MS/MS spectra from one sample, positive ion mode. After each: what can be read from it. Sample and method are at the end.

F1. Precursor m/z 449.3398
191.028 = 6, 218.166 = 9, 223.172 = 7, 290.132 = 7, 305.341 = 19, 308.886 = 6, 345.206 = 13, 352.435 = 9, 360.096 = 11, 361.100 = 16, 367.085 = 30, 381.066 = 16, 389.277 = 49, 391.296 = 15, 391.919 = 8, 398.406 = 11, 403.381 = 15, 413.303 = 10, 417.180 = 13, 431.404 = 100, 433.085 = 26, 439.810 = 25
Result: Ion formula probably C26H45N2O4+. A better scan would help confirm this. Much of the strong signal is not assigned to this ion. Retention time: 723 s.

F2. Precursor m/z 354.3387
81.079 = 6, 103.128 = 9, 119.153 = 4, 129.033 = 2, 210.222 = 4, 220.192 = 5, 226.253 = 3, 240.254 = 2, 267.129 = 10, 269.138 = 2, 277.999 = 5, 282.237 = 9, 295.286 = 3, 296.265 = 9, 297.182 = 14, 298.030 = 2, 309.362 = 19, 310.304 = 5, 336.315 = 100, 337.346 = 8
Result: Ion formula probably C22H44NO2+. A better scan would help confirm this. Much of the strong signal is not assigned to this ion. Retention time: 724 s.

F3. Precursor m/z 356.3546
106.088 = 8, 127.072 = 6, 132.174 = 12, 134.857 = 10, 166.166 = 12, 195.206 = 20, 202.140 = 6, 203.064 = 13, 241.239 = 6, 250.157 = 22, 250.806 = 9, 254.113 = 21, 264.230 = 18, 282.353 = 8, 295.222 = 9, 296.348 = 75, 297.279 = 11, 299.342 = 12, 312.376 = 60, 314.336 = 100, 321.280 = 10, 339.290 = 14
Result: Ion formula probably C22H46NO2+. Much of the strong signal is not assigned to this ion. Retention time: 726 s.

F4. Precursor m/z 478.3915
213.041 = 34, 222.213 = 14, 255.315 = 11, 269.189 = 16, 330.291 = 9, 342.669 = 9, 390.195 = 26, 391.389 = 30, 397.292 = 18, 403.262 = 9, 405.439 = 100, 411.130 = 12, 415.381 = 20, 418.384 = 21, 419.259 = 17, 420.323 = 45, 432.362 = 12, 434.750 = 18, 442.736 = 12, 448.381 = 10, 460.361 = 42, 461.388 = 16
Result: Ion formula probably C29H52NO4+. Much of the strong signal is not assigned to this ion. Retention time: 717 s.

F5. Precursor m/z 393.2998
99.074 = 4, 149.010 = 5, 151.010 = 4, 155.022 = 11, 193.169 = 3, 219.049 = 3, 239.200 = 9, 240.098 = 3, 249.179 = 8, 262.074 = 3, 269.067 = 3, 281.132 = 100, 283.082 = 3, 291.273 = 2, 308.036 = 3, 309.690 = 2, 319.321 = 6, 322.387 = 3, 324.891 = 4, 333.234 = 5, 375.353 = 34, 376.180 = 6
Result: Composition C22H42NaO4+; not identified further. This ion alone may not settle the call. Much of the strong signal is not assigned to this ion. Retention time: 731 s.

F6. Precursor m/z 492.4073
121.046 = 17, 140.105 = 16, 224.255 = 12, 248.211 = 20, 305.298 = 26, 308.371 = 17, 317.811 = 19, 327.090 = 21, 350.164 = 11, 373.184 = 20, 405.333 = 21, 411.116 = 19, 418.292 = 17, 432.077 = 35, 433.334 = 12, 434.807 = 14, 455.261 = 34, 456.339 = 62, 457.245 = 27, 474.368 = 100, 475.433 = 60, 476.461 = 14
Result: Ion formula probably C30H54NO4+. A better scan would help confirm this. Much of the strong signal is not assigned to this ion. Retention time: 721 s.

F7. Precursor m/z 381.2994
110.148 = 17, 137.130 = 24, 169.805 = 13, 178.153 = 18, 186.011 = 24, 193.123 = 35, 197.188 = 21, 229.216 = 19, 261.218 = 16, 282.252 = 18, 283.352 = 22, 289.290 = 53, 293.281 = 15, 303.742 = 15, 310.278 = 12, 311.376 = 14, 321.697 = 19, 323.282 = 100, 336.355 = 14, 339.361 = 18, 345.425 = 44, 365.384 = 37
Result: Ion formula probably C21H42NaO4+. This ion alone may not settle the call. Much of the strong signal is not assigned to this ion. Retention time: 719 s.

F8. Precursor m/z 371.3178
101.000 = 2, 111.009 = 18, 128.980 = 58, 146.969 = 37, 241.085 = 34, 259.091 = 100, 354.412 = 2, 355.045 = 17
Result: Composition C22H43O4+; not identified further. A better scan would help confirm this. Much of the strong signal is not assigned to this ion. Retention time: 728 s.

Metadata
Sample origin: Homo sapiens
Instrument: LTQ Orbitrap Velos
Preparation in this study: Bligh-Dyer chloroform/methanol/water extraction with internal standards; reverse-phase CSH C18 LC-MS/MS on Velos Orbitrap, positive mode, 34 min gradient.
Time: 48 h
Strain: HEK293T
Treatment: viral protein NSP8 plasmid
Material: cells
Study: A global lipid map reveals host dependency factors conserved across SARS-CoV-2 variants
